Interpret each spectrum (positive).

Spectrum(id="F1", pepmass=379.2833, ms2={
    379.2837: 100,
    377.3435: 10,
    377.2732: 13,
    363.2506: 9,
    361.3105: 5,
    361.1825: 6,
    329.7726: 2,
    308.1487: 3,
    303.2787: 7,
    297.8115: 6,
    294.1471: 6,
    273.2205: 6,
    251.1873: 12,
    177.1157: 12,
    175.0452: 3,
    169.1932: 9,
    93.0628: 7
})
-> Ion formula C21H40NaO4+; adduct and structure open. Another ion of the same compound would help confirm this. tR 7.3 min.

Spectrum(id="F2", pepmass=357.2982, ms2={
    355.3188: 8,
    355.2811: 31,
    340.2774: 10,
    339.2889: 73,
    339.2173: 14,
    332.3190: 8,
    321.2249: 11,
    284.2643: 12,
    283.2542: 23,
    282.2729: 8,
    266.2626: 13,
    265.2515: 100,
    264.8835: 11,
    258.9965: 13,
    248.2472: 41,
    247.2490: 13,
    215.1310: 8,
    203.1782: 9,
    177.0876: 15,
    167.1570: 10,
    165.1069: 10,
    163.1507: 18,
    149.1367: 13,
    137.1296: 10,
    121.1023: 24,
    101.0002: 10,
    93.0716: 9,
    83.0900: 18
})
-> Ion formula probably C21H41O4+. tR 7.3 min.

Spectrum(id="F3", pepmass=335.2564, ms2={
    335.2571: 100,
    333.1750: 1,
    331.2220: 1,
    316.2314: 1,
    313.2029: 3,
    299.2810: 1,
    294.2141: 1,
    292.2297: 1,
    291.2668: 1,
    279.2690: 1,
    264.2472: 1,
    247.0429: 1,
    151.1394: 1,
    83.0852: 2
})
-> Ion formula C19H36NaO3+; adduct and structure open. Another ion of the same compound would help confirm this. tR 7.6 min.

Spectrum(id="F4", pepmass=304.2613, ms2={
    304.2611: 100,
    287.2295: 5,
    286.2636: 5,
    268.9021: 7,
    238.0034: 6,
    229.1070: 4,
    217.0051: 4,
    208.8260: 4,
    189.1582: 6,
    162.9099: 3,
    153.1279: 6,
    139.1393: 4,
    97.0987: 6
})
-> Ion formula C18H35NNaO+; adduct and structure open. Another ion of the same compound would help confirm this. tR 7.3 min.

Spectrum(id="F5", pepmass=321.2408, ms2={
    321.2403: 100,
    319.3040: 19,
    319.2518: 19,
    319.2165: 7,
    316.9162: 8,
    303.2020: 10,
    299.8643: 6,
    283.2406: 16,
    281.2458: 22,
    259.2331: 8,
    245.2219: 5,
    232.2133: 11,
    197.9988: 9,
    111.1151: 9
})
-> Ion formula probably C18H34NaO3+. Another ion of the same compound would help confirm this. tR 7.4 min.

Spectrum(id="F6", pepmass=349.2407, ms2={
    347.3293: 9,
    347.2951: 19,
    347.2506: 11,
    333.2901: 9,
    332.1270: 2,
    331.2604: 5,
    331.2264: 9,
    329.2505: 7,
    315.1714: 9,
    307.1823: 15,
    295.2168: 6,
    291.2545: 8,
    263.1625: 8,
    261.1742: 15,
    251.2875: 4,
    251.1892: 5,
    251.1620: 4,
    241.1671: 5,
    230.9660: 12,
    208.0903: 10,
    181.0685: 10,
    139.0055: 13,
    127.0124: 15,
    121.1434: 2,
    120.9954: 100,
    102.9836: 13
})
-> Tentative formulas, best first: C18H37O4S+ (score 0.12, explains 27%). tR 7.5 min.

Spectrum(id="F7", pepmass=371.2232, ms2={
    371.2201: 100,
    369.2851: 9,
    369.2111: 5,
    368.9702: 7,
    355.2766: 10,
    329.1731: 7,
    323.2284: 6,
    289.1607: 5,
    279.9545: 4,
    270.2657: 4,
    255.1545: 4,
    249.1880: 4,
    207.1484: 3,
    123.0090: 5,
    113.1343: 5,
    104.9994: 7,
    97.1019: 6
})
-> Ion formula probably C23H31O4+. This scan alone may not settle the call. tR 7.4 min.

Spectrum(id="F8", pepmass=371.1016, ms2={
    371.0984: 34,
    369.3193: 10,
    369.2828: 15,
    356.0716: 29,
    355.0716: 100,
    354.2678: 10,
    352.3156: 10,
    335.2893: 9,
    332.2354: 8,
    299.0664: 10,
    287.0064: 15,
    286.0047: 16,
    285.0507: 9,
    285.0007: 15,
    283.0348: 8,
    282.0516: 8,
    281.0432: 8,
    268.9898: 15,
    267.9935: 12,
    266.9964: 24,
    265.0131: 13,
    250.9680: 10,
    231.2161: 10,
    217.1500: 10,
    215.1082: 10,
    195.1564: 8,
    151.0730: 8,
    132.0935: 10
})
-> Likely siloxane background ion. This scan alone may not settle the call. Confidence 0.93. tR 7.5 min.

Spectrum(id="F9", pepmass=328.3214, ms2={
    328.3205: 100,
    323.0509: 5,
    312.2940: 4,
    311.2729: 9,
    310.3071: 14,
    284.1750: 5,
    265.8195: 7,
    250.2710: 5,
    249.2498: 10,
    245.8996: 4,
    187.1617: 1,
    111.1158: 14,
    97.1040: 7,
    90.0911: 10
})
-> Ion formula C20H42NO2+; adduct and structure open. tR 7.4 min.

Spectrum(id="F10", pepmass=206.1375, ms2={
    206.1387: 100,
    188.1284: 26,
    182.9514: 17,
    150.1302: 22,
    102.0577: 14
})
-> Ion formula C9H20NO4+; adduct and structure open. This scan alone may not settle the call. tR 7.4 min.

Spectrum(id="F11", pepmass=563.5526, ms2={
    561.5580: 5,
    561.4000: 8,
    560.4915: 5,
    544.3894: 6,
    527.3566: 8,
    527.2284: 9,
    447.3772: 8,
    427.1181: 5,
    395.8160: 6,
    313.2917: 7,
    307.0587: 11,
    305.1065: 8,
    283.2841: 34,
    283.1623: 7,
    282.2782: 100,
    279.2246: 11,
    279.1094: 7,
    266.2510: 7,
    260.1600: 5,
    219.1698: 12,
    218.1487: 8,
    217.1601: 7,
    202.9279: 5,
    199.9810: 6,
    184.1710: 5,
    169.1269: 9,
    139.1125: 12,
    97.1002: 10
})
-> Ion formula probably C36H71N2O2+. Confidence 0.59. tR 7.3 min.
Assigned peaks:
  282.2782 C18H36NO+
  139.1125 C9H15O+
  97.1002 C7H13+

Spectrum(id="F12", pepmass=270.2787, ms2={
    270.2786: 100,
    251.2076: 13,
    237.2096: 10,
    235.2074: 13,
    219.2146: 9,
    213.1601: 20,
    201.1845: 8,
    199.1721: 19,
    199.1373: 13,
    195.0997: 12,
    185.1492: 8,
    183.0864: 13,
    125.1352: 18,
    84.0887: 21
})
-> Ion formula probably C17H36NO+. This scan alone may not settle the call. Much of the strong signal is not assigned to this ion. tR 7.3 min.

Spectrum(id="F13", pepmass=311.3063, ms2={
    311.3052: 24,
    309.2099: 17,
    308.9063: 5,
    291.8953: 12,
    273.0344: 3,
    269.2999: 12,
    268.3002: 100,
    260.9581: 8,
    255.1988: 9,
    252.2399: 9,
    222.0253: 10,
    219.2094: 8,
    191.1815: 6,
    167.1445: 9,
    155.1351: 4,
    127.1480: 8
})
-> Ion formula probably C19H39N2O+. Confidence 0.55. tR 7.4 min.
Assigned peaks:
  311.3052 C19H39N2O+ (precursor)
  268.3002 C18H38N+ (loss of HNCO)
  219.2094 C16H27+ (loss of C3H12N2O)
  127.1480 C9H19+

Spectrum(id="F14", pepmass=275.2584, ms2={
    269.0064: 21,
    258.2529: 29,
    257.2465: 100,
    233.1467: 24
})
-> Ion formula probably C16H35O3+. May be an in-source fragment. Confidence 0.85. tR 7.5 min.
Assigned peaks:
  257.2465 C16H33O2+ (loss of H2O)

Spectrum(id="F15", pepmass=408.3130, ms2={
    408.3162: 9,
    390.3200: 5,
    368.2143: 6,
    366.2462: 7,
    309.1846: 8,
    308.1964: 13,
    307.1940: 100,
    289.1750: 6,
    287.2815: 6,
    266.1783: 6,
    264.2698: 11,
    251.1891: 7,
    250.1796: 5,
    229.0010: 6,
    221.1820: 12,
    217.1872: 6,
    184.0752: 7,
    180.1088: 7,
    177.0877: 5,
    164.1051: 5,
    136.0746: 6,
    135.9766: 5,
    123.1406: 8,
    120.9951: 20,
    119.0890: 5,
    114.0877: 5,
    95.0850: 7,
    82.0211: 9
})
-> Ion formula probably C24H42NO4+. This scan alone may not settle the call. Much of the strong signal is not assigned to this ion. tR 7.5 min.

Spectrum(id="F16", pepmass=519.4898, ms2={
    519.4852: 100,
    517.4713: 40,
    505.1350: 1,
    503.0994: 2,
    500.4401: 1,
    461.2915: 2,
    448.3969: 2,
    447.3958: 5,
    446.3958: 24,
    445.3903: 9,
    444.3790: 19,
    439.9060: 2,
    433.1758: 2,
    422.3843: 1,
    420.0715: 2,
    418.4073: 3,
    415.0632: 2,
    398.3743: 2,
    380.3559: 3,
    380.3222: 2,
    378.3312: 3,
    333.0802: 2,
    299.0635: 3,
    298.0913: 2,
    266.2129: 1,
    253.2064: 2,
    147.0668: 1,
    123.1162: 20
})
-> Ion formula probably C33H63N2O2+. This scan alone may not settle the call. tR 7.5 min.

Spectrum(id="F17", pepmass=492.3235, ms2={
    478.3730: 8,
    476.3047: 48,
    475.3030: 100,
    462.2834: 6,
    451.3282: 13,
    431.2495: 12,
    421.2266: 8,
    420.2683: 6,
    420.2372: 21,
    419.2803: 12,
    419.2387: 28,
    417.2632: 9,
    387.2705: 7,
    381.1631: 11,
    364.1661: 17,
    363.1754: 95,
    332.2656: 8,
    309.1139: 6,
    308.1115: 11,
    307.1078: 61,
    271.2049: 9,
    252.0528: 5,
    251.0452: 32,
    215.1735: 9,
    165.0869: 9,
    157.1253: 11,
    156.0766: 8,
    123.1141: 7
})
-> Ion formula C28H47NO4P+; adduct and structure open. Another ion of the same compound would help confirm this. tR 7.6 min.

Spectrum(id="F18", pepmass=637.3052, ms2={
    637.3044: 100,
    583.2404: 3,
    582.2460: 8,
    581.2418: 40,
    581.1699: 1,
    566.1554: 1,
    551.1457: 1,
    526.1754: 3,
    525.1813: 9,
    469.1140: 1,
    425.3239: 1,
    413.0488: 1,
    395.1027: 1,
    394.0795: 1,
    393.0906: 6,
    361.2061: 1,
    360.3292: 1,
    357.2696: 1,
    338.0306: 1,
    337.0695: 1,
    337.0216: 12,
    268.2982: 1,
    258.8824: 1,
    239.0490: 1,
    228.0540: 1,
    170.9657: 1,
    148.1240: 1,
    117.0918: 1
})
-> Ion formula probably C33H51O8P2+. Confidence 0.58. tR 7.3 min.
Ranked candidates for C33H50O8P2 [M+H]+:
  CC(C)(C)c1ccc(OP2(=O)OCC3(CO2)COP(=O)(Oc2ccc(C(C)(C)C)cc2C(C)(C)C)OC3)c(C(C)(C)C)c1 (47%)
  other (53%)
Assigned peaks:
  637.3044 C33H51O8P2+ (precursor)
  581.2418 C29H43O8P2+ (loss of C4H8)
  525.1813 C25H35O8P2+

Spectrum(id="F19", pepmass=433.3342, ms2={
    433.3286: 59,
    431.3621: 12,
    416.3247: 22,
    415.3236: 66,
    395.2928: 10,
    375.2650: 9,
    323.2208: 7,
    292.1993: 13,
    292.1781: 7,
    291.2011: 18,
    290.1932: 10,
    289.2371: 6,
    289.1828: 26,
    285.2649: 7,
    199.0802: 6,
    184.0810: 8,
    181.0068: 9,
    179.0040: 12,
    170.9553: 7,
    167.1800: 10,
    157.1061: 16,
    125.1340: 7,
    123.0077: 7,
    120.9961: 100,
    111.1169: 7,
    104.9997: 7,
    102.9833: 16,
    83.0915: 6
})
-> Ion formula probably C27H45O4+. The call may need more than this one scan. Much of the strong signal is not assigned to this ion. tR 7.6 min.

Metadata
Sample origin: Homo sapiens
Acquired on: maXis
This injection: extract: methanol-water (4:1); method: C18 reverse phase, ESI positive, maXis; clinical group: healthy, caries free; dentition stage: Mixed; material: saliva
Study: Children Saliva
Keywords: Saliva Childhood Caries Health
